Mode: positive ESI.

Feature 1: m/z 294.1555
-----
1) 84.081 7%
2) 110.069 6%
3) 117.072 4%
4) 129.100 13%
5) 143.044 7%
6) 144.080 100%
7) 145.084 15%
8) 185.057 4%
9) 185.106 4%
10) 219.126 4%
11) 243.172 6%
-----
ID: Fragments with one fitting formula: 84.081 C5H10N+. No confident formula. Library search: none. Retention 1.8 min.

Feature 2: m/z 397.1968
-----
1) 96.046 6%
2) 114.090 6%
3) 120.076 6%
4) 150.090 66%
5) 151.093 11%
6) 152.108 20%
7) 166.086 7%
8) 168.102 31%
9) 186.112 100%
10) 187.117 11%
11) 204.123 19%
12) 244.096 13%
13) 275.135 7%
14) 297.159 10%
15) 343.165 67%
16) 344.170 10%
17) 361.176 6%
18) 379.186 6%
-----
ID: Likely formula C19H28N2O7 ([M+H]+, ion C19H29N2O7+). Class: Carboxylic acids and derivatives. Retention 2.3 min.
Assigned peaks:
- 96.046 = C5H6NO+
- 114.090 = C6H12NO+
- 150.090 = C9H12NO+
- 152.108 = C9H14NO+
- 166.086 = C9H12NO2+
- 168.102 = C9H14NO2+
- 186.112 = C9H16NO3+
- 204.123 = C9H18NO4+
- 297.159 = C18H21N2O2+
- 343.165 = C19H23N2O4+
- 361.176 = C19H25N2O5+
- 379.186 = C19H27N2O6+

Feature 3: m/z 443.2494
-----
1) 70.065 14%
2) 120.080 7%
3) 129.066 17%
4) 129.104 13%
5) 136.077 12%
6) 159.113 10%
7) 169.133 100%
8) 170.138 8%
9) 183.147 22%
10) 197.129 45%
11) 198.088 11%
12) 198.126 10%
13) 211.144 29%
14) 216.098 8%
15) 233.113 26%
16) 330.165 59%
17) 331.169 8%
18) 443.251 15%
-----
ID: Likely formula C20H34N4O7 ([M+H]+, ion C20H35N4O7+). Retention 2.8 min.
Assigned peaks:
- 70.065 = C4H8N+
- 120.080 = C8H10N+
- 129.066 = C5H9N2O2+
- 136.077 = C8H10NO+
- 159.113 = C7H15N2O2+
- 169.133 = C9H17N2O+
- 183.147 = C10H19N2O+
- 197.129 = C10H17N2O2+
- 198.126 = C14H16N+
- 211.144 = C11H19N2O2+
- 216.098 = C8H14N3O4+
- 233.113 = C9H17N2O5+
- 443.251 = C20H35N4O7+ (precursor)
Possible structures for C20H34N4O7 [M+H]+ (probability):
- CCC(C)C(N)C(=O)N1CCCC1C(=O)NC(C(=O)NC(CC(=O)O)C(=O)O)C(C)C (in silico), p=0.08
- CC(C)CC(N)C(=O)N1CCCC1C(=O)NC(C(=O)NC(CC(=O)O)C(=O)O)C(C)C (in silico), p=0.05
- something else, p=0.87

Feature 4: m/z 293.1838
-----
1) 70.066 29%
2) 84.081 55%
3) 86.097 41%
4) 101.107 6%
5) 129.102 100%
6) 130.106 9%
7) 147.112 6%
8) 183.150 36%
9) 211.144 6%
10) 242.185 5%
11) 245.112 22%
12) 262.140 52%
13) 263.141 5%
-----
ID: Mass differences fit CH5N to 262.140. Tentative formulas, best first: C16H25N2O3+ (74% of fragment height). Top candidate: [M+H]+ of C16H24N2O3. Under C16H25N2O3+: assigned ions: 262.140 C15H20NO3+, 211.144 C11H19N2O2+, 183.150 C10H19N2O+, 147.112 C6H15N2O2+, 129.102 C6H13N2O+, 101.107 C5H13N2+, 86.097 C5H12N+, 84.081 C5H10N+, 70.066 C4H8N+. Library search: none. Retention 2.9 min.

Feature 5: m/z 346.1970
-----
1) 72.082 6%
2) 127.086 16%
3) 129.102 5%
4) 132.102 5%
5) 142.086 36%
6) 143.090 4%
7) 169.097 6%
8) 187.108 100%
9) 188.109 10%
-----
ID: Tentatively Asp-Val-Leu, CC(C)CC(NC(=O)C(NC(=O)C(N)CC(=O)O)C(C)C)C(=O)O or a related isomer (C15H27N3O6, [M+H]+). Retention 2.9 min.
Assigned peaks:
- 72.082 = C4H10N+
- 127.086 = C6H11N2O+
- 129.102 = C6H13N2O+
- 132.102 = C6H14NO2+
- 142.086 = C7H12NO2+
- 169.097 = C8H13N2O2+
- 187.108 = C8H15N2O3+
Possible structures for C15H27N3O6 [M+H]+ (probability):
- Asp-Val-Leu, CC(C)CC(NC(=O)C(NC(=O)C(N)CC(=O)O)C(C)C)C(=O)O, p=0.18
- Asp-Val-Ile, CCC(C)C(NC(=O)C(NC(=O)C(N)CC(=O)O)C(C)C)C(=O)O, p=0.08
- something else, p=0.74

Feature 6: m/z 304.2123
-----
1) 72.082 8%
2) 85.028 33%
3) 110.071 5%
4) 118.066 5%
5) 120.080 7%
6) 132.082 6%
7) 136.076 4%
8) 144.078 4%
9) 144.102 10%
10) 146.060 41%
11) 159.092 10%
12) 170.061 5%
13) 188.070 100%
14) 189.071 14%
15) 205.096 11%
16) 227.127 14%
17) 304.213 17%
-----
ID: Fragments with one fitting formula: 72.082 C4H10N+. No confident formula. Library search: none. Retention 2.9 min.

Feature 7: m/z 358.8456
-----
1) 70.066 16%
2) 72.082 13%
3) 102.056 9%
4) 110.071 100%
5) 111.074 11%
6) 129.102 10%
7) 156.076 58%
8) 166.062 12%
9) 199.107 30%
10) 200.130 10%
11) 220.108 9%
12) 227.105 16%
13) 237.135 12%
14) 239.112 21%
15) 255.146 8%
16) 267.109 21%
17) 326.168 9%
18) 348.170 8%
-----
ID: Fragments with one fitting formula: 102.056 C4H8NO2+, 72.082 C4H10N+, 70.066 C4H8N+. Often a marker: 70.066 (proline immonium); isomers are possible. No confident formula. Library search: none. Retention 2.9 min.

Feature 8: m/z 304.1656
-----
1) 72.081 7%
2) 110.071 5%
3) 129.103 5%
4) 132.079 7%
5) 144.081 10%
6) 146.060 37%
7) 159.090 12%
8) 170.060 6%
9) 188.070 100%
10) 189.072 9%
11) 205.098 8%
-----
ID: Tentatively Val-trp, CC(C)C(N)C(=O)NC(Cc1c[nH]c2ccccc12)C(=O)O or a related isomer (C16H21N3O3, [M+H]+). Class: Carboxylic acids and derivatives. Retention 2.9 min.
Assigned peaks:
- 72.081 = C4H10N+
- 110.071 = C5H8N3+
- 129.103 = C6H13N2O+
- 132.079 = C9H10N+
- 144.081 = C10H10N+
- 146.060 = C9H8NO+
- 159.090 = C10H11N2+
- 170.060 = C11H8NO+
- 188.070 = C11H10NO2+
- 205.098 = C11H13N2O2+
Possible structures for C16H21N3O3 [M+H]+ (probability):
- Val-trp, CC(C)C(N)C(=O)NC(Cc1c[nH]c2ccccc12)C(=O)O, p=0.62
- 2-(2-aminopentanoylamino)-3-(1H-indol-3-yl)propanoic acid, CCCC(N)C(=O)NC(Cc1c[nH]c2ccccc12)C(=O)O, p=0.07
- tryptophylvaline, CC(C)C(NC(=O)C(N)Cc1c[nH]c2ccccc12)C(=O)O, p=0.04
- something else, p=0.27

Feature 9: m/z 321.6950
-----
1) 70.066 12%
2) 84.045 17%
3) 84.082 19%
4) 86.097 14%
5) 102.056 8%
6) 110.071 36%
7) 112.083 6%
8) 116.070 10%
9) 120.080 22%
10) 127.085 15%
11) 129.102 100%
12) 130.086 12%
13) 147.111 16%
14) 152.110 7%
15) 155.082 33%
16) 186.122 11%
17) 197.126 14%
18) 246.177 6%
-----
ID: Fragments with one fitting formula: 116.070 C5H10NO2+, 102.056 C4H8NO2+, 86.097 C5H12N+, 84.082 C5H10N+, 84.045 C4H6NO+, 70.066 C4H8N+. Often a marker: 84.082 (lysine or pipecolate immonium), 84.045 (glutamate or glutamine fragment); isomers are possible. No confident formula. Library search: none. Retention 3.0 min.

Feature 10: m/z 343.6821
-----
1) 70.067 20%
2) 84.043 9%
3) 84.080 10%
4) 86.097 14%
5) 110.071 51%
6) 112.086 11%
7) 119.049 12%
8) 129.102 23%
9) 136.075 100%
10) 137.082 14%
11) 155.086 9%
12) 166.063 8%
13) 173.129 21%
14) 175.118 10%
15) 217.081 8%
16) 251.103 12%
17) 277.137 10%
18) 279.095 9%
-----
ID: Fragments with one fitting formula: 86.097 C5H12N+, 84.080 C5H10N+. No confident formula. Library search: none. Retention 3.0 min.

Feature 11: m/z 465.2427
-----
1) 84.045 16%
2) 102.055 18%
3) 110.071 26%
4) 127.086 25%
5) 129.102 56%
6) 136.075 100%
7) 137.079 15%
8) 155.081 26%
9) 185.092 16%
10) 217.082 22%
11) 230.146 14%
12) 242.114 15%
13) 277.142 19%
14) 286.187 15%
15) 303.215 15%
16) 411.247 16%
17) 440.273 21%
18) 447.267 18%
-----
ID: Fragments with one fitting formula: 102.055 C4H8NO2+, 84.045 C4H6NO+. Often a marker: 84.045 (glutamate or glutamine fragment); isomers are possible. No confident formula. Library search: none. Retention 3.0 min.

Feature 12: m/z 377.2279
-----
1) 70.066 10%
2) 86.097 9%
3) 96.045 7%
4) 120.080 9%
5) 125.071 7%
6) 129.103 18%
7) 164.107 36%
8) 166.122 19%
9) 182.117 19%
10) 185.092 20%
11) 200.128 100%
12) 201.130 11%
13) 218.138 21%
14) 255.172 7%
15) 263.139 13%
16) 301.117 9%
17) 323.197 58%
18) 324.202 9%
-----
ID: Likely formula C17H32N2O7 ([M+H]+, ion C17H33N2O7+). Retention 3.0 min.
Assigned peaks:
- 70.066 = C4H8N+
- 86.097 = C5H12N+
- 96.045 = C5H6NO+
- 120.080 = C8H10N+
- 125.071 = C6H9N2O+
- 129.103 = C6H13N2O+
- 164.107 = C10H14NO+
- 166.122 = C10H16NO+
- 182.117 = C10H16NO2+
- 185.092 = C8H13N2O3+
- 200.128 = C10H18NO3+
- 218.138 = C10H20NO4+
- 255.172 = C13H23N2O3+
- 263.139 = C14H19N2O3+
- 323.197 = C17H27N2O4+

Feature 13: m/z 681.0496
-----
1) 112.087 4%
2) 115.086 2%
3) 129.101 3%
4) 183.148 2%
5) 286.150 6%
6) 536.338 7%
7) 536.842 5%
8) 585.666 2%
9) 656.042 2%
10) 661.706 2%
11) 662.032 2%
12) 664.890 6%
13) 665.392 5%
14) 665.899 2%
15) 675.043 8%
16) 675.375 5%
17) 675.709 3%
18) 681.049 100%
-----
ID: Fragments with one fitting formula: 115.086 C5H11N2O+. No confident formula. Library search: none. Retention 3.1 min.

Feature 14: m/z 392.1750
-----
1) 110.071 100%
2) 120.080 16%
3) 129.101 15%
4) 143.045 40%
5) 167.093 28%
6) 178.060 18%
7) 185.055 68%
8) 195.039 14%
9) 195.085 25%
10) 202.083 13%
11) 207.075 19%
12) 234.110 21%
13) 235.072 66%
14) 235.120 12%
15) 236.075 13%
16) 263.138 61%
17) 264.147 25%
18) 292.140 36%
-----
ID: No confident formula. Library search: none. Retention 3.1 min.

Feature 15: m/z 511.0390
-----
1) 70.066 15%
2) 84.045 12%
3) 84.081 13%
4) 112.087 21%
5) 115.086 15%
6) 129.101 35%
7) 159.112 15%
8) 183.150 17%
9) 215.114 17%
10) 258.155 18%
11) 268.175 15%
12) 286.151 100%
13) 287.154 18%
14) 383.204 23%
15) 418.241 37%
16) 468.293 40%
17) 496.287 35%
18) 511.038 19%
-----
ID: Fragments with one fitting formula: 115.086 C5H11N2O+, 84.081 C5H10N+, 84.045 C4H6NO+, 70.066 C4H8N+. No confident formula. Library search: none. Retention 3.1 min.

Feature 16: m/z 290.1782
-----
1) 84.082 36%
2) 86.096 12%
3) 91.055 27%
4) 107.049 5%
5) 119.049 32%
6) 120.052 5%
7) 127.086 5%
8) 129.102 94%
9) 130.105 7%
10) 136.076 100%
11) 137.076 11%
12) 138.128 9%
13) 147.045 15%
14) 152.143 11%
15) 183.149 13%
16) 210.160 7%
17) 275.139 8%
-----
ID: Fragments with one fitting formula: 138.128 C9H16N+, 86.096 C5H12N+, 84.082 C5H10N+. Often a marker: 84.082 (lysine or pipecolate immonium); isomers are possible. No confident formula. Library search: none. Retention 3.1 min.

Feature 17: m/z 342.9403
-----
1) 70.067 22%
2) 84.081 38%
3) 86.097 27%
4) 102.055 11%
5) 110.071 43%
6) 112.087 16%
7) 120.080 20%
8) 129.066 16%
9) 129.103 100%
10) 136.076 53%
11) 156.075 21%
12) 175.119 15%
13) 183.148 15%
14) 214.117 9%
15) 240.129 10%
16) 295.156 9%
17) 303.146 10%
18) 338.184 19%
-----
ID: Fragments with one fitting formula: 102.055 C4H8NO2+, 86.097 C5H12N+, 84.081 C5H10N+, 70.067 C4H8N+. Often a marker: 86.097 (leucine or isoleucine immonium), 84.081 (lysine or pipecolate immonium), 70.067 (proline immonium); isomers are possible. No confident formula. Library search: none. Retention 3.1 min.

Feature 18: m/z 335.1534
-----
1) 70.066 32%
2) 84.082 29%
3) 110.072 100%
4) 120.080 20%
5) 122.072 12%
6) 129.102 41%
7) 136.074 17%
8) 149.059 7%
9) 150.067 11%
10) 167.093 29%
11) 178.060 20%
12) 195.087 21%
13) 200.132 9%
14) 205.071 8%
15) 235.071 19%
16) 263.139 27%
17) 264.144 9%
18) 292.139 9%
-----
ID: Fragments with one fitting formula: 84.082 C5H10N+, 70.066 C4H8N+. Often a marker: 84.082 (lysine or pipecolate immonium), 70.066 (proline immonium); isomers are possible. No confident formula. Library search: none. Retention 3.1 min.

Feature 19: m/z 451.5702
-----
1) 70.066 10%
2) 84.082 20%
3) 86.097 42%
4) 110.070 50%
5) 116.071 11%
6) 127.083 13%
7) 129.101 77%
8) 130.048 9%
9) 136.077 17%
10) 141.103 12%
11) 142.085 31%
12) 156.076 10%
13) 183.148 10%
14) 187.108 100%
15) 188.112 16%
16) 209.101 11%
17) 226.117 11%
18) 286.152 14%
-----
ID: Fragments with one fitting formula: 116.071 C5H10NO2+, 86.097 C5H12N+, 84.082 C5H10N+, 70.066 C4H8N+. Often a marker: 86.097 (leucine or isoleucine immonium), 84.082 (lysine or pipecolate immonium); isomers are possible. No confident formula. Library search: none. Retention 3.1 min.

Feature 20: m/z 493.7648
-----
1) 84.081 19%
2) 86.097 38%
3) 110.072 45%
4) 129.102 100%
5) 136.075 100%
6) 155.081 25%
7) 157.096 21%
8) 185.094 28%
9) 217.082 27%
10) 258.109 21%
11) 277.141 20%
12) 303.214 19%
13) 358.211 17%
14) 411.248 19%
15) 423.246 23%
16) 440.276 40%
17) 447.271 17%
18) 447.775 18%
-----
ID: Fragments with one fitting formula: 86.097 C5H12N+, 84.081 C5H10N+. Often a marker: 86.097 (leucine or isoleucine immonium), 84.081 (lysine or pipecolate immonium); isomers are possible. No confident formula. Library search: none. Retention 3.1 min.

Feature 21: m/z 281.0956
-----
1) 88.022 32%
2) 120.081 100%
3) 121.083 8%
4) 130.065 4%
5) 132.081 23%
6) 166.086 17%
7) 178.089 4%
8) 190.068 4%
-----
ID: [M+H]+ of C13H16N2O3S; probably 3-phenyl-2-(1,3-thiazolidine-4-carbonylamino)propanoic acid, O=C(O)C(Cc1ccccc1)NC(=O)C1CSCN1 or a near isomer. Class: Carboxylic acids and derivatives. Retention 3.1 min.
Assigned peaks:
- 88.022 = C3H6NS+
- 120.081 = C8H10N+
- 130.065 = C9H8N+
- 132.081 = C9H10N+
- 166.086 = C9H12NO2+
- 190.068 = C11H12NS+
Possible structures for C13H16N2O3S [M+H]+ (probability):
- 3-phenyl-2-(1,3-thiazolidine-4-carbonylamino)propanoic acid, O=C(O)C(Cc1ccccc1)NC(=O)C1CSCN1, p=0.72
- something else, p=0.28

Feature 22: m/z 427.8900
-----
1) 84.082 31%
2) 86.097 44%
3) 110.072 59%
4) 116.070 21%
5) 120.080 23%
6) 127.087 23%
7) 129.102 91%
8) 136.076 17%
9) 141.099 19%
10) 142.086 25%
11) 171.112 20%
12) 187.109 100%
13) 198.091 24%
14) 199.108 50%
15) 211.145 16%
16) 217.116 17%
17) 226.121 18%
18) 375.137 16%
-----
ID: Fragments with one fitting formula: 116.070 C5H10NO2+, 86.097 C5H12N+, 84.082 C5H10N+. Often a marker: 86.097 (leucine or isoleucine immonium), 84.082 (lysine or pipecolate immonium); isomers are possible. No confident formula. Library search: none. Retention 3.1 min.

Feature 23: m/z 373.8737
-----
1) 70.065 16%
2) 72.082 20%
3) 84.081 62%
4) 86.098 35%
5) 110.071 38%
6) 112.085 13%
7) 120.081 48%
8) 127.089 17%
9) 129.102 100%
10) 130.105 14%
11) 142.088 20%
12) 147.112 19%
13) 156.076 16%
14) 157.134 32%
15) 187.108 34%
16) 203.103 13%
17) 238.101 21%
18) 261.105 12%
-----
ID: Fragments with one fitting formula: 86.098 C5H12N+, 84.081 C5H10N+, 72.082 C4H10N+, 70.065 C4H8N+. Often a marker: 86.098 (leucine or isoleucine immonium), 84.081 (lysine or pipecolate immonium), 70.065 (proline immonium); isomers are possible. No confident formula. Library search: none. Retention 3.1 min.

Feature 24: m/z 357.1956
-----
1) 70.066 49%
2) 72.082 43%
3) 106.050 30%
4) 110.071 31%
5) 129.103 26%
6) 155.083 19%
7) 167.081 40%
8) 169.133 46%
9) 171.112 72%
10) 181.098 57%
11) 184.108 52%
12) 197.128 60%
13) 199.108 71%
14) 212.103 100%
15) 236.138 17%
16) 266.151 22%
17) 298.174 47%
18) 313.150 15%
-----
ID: Fragments with one fitting formula: 72.082 C4H10N+, 70.066 C4H8N+. Often a marker: 70.066 (proline immonium); isomers are possible. No confident formula. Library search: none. Retention 3.2 min.

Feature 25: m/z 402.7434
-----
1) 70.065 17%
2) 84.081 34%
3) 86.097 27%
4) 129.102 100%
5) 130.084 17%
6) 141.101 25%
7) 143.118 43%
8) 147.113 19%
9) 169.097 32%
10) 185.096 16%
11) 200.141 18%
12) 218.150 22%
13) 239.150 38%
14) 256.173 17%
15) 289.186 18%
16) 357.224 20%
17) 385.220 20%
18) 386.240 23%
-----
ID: Fragments with one fitting formula: 86.097 C5H12N+, 84.081 C5H10N+, 70.065 C4H8N+. Often a marker: 86.097 (leucine or isoleucine immonium), 84.081 (lysine or pipecolate immonium), 70.065 (proline immonium); isomers are possible. No confident formula. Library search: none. Retention 3.2 min.

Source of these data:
Source given for the study: food metagenome
Instrument: maXis
Study design: A diverse collection of food and beverage samples (fruit, vegetables, meat, fish, dairy, tea, coffee) was profiled by LC-MS for the Global FoodOmics project. The data support a Qemistree molecular-family analysis of food chemistry rather than a controlled comparison.
Material: Chuck_roast_raw
Data set: Qemistree Food data set with inputs
